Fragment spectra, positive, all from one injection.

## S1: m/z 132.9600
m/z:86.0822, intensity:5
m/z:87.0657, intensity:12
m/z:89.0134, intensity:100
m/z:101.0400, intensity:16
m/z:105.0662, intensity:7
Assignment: Reads as inorganic or metal-containing ion. A better scan would help confirm this. Confidence 0.78. Retention time: 0.1 min.

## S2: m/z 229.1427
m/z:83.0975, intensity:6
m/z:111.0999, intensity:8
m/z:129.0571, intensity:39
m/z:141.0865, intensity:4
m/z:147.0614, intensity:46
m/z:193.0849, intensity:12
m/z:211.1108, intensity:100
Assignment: Composition C12H21O4+; not identified further. A better scan would help confirm this. Some main peaks are unassigned, so the spectrum may be mixed. Retention time: 0.1 min.

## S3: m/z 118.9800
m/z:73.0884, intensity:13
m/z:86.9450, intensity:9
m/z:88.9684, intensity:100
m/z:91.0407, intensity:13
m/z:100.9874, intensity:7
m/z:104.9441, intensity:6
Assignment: Reads as inorganic or metal-containing ion. A better scan would help confirm this. Confidence 0.78. Retention time: 0.1 min.

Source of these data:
Instrument: LTQ Orbitrap Velos (Thermo Scientific)
Run type: pooled QC
Title: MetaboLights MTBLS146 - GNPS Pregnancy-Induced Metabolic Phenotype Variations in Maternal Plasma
